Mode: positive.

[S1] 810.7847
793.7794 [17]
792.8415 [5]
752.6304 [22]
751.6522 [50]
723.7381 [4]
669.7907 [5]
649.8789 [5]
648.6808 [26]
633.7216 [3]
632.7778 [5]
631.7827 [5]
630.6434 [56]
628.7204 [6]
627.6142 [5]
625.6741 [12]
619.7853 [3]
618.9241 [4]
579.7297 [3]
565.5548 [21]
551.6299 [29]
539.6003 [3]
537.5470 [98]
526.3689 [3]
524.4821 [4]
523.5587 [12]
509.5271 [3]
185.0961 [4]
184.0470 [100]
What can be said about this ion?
Ion formula probably C51H104NO5+. Observed at 71.8 min.

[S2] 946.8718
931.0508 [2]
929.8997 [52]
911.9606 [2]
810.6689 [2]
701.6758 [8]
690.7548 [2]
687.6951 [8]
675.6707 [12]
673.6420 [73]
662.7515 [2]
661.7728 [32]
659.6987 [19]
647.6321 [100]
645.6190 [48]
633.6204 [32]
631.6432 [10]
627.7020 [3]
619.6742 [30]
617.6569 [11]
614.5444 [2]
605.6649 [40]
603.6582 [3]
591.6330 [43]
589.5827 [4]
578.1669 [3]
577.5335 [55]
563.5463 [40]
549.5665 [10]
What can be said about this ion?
Peaks explained: 701.6758 C47H89O3+, 687.6951 C47H91O2+, 617.6569 C43H85O+. Ion formula probably C60H116NO6+. Observed at 71.9 min.

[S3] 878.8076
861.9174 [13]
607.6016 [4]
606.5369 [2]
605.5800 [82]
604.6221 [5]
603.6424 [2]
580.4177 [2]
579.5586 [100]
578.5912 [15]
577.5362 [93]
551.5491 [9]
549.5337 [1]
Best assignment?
Ion formula probably C55H108NO6+. This scan alone may not settle the call. Observed at 72.0 min.

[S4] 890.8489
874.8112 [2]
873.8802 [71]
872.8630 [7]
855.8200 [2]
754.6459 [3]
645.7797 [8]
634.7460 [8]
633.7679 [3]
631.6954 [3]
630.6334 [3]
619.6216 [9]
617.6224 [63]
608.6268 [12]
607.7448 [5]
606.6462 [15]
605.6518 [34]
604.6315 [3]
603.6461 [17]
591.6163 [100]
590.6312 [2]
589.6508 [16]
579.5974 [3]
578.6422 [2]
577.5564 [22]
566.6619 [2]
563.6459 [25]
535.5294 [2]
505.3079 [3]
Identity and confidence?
Ion formula probably C57H112NO5+. This scan alone may not settle the call. Observed at 72.0 min.

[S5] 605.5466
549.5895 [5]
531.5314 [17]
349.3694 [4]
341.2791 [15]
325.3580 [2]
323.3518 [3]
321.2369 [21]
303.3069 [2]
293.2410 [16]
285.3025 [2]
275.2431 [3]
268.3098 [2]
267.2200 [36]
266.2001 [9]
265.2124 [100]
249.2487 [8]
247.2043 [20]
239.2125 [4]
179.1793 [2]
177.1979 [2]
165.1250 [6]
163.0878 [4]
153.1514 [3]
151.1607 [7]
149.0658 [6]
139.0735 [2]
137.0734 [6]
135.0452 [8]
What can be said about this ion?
Composition C39H73O4+; not identified further. This scan alone may not settle the call. Observed at 72.1 min.

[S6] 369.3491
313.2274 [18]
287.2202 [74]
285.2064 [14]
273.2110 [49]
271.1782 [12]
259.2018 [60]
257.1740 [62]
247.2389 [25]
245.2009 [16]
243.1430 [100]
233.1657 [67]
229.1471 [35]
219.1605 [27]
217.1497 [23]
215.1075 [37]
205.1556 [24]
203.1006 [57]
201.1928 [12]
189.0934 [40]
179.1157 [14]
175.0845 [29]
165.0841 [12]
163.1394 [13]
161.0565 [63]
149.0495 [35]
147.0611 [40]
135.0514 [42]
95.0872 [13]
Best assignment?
Composition C27H45+; not identified further. This scan alone may not settle the call. Some main peaks are unassigned, so the spectrum may be mixed. Observed at 72.1 min.

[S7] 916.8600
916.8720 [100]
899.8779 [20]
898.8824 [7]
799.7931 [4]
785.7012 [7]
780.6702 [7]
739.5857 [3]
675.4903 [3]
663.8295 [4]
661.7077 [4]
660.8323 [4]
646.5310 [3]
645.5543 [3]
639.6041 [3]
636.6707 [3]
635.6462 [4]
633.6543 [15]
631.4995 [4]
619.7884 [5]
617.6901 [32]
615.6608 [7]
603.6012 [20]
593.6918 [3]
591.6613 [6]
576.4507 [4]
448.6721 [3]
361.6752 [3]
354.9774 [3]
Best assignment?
Ion formula probably C59H114NO5+. This scan alone may not settle the call. Observed at 72.1 min.

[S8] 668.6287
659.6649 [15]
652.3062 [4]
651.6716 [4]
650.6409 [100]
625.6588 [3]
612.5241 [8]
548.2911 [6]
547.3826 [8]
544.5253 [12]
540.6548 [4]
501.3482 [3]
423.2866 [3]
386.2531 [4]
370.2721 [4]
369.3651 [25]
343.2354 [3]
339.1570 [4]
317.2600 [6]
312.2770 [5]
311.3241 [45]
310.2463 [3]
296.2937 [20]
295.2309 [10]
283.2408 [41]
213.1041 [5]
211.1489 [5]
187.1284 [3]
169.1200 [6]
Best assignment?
Ion formula probably C45H82NO2+. This scan alone may not settle the call. Some main peaks are unassigned, so the spectrum may be mixed. Observed at 72.2 min.

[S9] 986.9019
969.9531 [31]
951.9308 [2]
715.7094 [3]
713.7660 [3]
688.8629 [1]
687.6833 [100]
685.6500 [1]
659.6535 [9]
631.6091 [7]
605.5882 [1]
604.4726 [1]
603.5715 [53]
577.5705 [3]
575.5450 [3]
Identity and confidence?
Ion formula probably C63H120NO6+. Observed at 72.2 min.

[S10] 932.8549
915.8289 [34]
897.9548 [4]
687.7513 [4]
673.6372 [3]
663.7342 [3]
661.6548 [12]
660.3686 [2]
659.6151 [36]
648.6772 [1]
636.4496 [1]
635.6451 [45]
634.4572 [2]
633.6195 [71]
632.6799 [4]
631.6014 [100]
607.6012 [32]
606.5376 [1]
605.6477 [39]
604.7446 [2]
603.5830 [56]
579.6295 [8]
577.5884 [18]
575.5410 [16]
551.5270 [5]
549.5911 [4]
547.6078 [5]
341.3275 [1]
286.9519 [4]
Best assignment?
Neutral losses: NH3 to 915.8289. Ion formula probably C59H114NO6+. This scan alone may not settle the call. Observed at 72.2 min.

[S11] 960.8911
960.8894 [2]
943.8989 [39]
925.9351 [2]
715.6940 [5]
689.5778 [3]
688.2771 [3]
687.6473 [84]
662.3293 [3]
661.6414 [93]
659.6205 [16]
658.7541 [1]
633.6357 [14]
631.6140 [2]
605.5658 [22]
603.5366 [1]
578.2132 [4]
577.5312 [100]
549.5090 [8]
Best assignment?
Ion formula probably C61H118NO6+. Observed at 72.3 min.

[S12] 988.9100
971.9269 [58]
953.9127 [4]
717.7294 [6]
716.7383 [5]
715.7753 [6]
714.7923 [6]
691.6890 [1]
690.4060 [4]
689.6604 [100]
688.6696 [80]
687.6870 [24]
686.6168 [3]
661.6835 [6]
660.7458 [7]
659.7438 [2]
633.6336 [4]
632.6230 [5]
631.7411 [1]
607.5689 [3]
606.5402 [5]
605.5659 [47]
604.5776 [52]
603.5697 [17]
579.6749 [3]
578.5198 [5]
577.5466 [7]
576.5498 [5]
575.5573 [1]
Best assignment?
Composition C63H120NO6+; not identified further. The selected precursor is its M+2 isotope peak. Observed at 72.4 min.

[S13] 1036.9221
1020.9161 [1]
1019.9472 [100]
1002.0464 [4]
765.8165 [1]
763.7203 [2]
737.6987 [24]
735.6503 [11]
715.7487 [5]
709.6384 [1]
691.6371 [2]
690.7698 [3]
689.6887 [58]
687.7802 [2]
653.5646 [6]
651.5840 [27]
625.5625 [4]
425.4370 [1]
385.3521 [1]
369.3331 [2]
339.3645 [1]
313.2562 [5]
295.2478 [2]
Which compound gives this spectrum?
Ion formula probably C67H122NO6+. This scan alone may not settle the call. Observed at 72.4 min.

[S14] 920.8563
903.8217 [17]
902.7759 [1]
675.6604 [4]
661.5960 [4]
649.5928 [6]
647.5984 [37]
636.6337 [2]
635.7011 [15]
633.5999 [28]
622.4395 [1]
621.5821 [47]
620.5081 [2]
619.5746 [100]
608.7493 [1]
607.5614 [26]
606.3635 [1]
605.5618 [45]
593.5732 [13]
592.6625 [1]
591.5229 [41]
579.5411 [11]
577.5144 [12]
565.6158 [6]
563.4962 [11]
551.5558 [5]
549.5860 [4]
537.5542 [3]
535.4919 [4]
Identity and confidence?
Fragments: 635.7011 C44H91O+, 607.5614 C39H75O4+, 577.5144 C37H69O4+. Composition C58H114NO6+; not identified further. Observed at 72.5 min.

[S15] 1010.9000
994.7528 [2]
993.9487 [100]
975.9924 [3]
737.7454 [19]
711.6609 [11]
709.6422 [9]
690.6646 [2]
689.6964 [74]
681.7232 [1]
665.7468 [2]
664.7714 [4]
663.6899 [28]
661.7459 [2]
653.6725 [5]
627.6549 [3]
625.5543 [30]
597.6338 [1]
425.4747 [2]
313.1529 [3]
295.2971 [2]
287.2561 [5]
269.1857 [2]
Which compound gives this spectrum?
Ion formula probably C65H120NO6+. This scan alone may not settle the call. Observed at 72.6 min.

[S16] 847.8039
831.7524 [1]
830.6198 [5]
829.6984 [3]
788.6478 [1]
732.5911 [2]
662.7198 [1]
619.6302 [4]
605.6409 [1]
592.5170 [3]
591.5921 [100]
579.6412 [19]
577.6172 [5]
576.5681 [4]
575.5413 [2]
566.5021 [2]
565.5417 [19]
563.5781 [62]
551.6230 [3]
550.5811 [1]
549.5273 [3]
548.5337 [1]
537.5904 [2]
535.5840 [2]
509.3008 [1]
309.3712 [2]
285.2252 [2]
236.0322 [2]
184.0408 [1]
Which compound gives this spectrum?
Ion formula probably C55H107O5+. This scan alone may not settle the call. Observed at 72.7 min.

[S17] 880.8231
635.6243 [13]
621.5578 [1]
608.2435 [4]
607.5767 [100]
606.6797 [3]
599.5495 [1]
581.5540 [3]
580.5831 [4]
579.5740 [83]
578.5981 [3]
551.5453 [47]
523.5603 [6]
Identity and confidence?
Ion formula probably C55H110NO6+. This scan alone may not settle the call. Observed at 72.7 min.

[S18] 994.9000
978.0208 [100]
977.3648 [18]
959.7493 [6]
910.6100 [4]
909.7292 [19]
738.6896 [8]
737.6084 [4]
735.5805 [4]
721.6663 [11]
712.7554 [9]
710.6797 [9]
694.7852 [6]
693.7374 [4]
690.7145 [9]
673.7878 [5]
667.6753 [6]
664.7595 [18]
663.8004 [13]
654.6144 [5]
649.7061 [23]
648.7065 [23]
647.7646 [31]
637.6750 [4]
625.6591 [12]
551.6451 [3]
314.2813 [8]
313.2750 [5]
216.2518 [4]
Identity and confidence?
Ion formula probably C65H118NO5+. The selected precursor is its M+2 isotope peak. Observed at 72.7 min.

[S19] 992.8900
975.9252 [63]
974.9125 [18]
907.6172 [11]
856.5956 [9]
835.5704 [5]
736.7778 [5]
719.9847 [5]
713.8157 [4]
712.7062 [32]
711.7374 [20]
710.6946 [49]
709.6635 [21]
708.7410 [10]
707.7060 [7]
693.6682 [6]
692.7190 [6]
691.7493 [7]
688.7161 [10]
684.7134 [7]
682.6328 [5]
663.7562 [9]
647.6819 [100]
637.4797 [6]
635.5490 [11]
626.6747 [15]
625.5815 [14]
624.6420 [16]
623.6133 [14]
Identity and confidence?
Ion formula probably C65H118NO5+. This scan alone may not settle the call. Observed at 72.9 min.

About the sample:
Species: Homo sapiens
Acquired on: LTQ Orbitrap Velos
Preparation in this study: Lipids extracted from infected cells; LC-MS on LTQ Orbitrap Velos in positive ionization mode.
Time: 12 h post-infection
Method: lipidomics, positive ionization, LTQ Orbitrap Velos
Dose: MOI 5
Material: cells
Treatment: icSARS-CoV infection
Strain: 2B4
Project: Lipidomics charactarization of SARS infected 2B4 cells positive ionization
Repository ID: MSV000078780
